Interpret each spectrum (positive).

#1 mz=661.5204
strong (>30%): 502.494 [C34H64NO+] 264.266 [C18H34N+] 520.505 [C34H66NO2+]
medium (5-30%): 280.261 [C18H34NO+]
weak (<5%): 135.116 [C10H15+] 184.072 [C5H15NO4P+] 121.100 256.262 97.100 109.100 95.085
Interpretation: Likely the lipid PE-Cer 34:1;O2 (C36H73N2O6P, [M+H]+). Confidence 0.83. tR 3052 s.

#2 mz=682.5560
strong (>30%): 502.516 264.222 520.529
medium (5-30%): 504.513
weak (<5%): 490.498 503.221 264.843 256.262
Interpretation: Likely inorganic or metal-containing ion. Confidence 0.80. tR 3095 s.

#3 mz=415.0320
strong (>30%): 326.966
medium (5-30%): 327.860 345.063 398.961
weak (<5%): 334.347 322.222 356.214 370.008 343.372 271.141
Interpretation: Likely inorganic or metal-containing ion. This scan alone may not settle the call. Confidence 0.56. tR 3273 s.

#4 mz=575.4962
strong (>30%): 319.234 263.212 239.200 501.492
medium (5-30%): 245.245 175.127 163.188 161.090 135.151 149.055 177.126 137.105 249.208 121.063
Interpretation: The ion is C37H67O4+. This scan alone may not settle the call. tR 3199 s.

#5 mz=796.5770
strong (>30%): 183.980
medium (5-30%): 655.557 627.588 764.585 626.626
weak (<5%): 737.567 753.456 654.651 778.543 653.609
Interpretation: Tentative composition C45H83NO8P+. tR 3218 s.

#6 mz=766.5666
strong (>30%): 184.029
medium (5-30%): 526.346 625.549 [C42H73O3+]
Interpretation: Tentative composition C44H81NO7P+. This scan alone may not settle the call. Confidence 0.79. tR 3254 s.

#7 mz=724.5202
strong (>30%): 364.217
medium (5-30%): 361.247 [C19H38O4P+] 706.498 364.849
Interpretation: A weak lead: PE 36:3, C41H76NO8P, [M+H-H2O]+. This scan alone may not settle the call. Confidence 0.67. tR 3289 s.

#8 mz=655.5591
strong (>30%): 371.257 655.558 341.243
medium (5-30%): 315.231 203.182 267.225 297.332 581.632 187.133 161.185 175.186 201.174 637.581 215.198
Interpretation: The ion is C43H75O4+. This scan alone may not settle the call. tR 3089 s.

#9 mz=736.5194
strong (>30%): 376.235 350.183
medium (5-30%): 387.266 [C28H35O+] 361.226 718.576 184.004 364.204 [C27H26N+]
weak (<5%): 373.315 595.498 184.994 390.274 252.235
Interpretation: Tentative composition C42H75NO7P+. This scan alone may not settle the call. Confidence 0.89. tR 3226 s.

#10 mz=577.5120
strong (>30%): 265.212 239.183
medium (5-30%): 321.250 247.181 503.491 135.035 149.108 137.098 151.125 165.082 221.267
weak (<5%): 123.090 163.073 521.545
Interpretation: The ion is C37H69O4+. This scan alone may not settle the call. Much of the strong signal is not assigned to this ion. tR 3345 s.

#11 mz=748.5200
strong (>30%): 388.246 [C23H34NO4+]
medium (5-30%): 361.251 [C26H33O+] 730.493
weak (<5%): 607.536 183.977 362.177 389.079 387.414
Interpretation: The ion is C43H75NO7P+. Likely class: Glycerophospholipids. This scan alone may not settle the call. Confidence 0.97. tR 3164 s.

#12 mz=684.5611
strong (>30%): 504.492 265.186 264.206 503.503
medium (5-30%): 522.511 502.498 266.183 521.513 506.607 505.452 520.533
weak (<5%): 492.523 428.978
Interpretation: Tentative composition C40H79NO5P+. This ion alone may not settle the call. tR 3101 s.

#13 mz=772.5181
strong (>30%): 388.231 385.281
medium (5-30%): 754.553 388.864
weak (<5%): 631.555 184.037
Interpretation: The ion is C45H75NO7P+. This scan alone may not settle the call. tR 3115 s.

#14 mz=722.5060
strong (>30%): 362.207 [C17H33NO5P+] 361.243
medium (5-30%): 704.499 [C41H71NO6P+ (H2O lost)] 184.083 336.237 185.051 387.412
weak (<5%): 362.819 186.097
Interpretation: Tentative composition C41H73NO7P+. tR 3117 s.

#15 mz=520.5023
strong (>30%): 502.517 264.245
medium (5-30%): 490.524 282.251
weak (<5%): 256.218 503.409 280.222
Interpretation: The ion is C34H66NO2+. This scan alone may not settle the call. Much of the strong signal is not assigned to this ion. tR 3098 s.

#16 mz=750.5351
strong (>30%): 364.250 387.315
medium (5-30%): 390.286 732.552 609.516
weak (<5%): 361.251 [C26H33O+] 266.291 365.187
Interpretation: Tentative composition C43H77NO7P+. Confidence 0.75. tR 3308 s.

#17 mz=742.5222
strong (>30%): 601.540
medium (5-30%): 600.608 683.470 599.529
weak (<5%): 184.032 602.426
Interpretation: Likely the lipid PE 36:4 (C41H74NO8P, [M+H]+). The selected precursor is its M+2 isotope peak. Confidence 0.87. tR 3177 s.

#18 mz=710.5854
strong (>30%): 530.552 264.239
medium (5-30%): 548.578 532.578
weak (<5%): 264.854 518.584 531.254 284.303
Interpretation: The ion is C42H80NO7+. This scan alone may not settle the call. tR 3327 s.

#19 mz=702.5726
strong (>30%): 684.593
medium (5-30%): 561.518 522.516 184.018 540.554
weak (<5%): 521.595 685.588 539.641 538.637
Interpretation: Tentative composition C40H78NO8+. The selected precursor is its M+2 isotope peak. tR 3101 s.

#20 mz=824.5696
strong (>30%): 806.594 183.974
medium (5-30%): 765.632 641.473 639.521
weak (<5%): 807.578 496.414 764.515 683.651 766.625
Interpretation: Tentative composition C46H83NO9P+. This scan alone may not settle the call. Much of the strong signal is not assigned to this ion. tR 3166 s.

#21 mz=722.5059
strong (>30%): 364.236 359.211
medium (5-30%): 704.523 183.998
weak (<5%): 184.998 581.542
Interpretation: The ion is C41H73NO7P+. This scan alone may not settle the call. Confidence 0.98. tR 3176 s.

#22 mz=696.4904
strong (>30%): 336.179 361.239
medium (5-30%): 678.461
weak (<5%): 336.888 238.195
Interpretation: Tentative composition C39H71NO7P+. tR 3059 s.

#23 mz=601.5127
strong (>30%): 95.085 [C7H11+] 109.100 [C8H13+] 121.100 [C9H13+] 135.116 [C10H15+] 93.069 [C7H9+]
medium (5-30%): 123.116 [C9H15+] 107.085 [C8H11+] 97.101 [C7H13+] 149.131 [C11H17+] 133.100 [C10H13+] 91.054 [C7H7+] 105.069 [C8H9+] 111.116 [C8H15+] 147.116 [C11H15+]
Interpretation: Ion C39H69O4+, likely [M+H-H2O]+ of C39H70O5; structure open. Confidence 0.83. tR 3236 s.

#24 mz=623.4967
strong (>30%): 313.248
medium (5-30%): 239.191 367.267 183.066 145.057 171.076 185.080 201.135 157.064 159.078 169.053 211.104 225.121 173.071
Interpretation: The ion is C41H67O4+. This scan alone may not settle the call. Much of the strong signal is not assigned to this ion. tR 3136 s.

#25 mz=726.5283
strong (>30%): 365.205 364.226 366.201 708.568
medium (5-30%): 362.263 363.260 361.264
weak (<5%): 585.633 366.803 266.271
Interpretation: Tentative composition C41H75NO7P+. The selected precursor is its M+2 isotope peak. Confidence 0.60. tR 3293 s.

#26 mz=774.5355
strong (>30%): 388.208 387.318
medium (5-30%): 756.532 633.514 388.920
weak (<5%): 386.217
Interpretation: The ion is C45H77NO7P+. This scan alone may not settle the call. tR 3198 s.

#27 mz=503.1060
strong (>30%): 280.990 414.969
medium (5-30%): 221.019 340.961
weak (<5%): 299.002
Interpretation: Likely siloxane background ion. This scan alone may not settle the call. Confidence 0.93. tR 3276 s.

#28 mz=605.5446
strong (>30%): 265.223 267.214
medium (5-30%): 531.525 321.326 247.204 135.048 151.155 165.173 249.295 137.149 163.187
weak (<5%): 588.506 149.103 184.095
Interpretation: The ion is C39H73O4+. This scan alone may not settle the call. tR 3131 s.

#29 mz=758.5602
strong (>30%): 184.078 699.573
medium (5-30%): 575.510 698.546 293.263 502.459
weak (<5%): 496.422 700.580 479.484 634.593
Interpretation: Tentative composition C42H81NO8P+. Much of the strong signal is not assigned to this ion. tR 3284 s.

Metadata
Species: Mus musculus
Study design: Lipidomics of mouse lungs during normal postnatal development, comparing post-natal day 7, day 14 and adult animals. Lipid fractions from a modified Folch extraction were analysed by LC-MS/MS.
Strain: C57BL/6J
Material: lung
Method: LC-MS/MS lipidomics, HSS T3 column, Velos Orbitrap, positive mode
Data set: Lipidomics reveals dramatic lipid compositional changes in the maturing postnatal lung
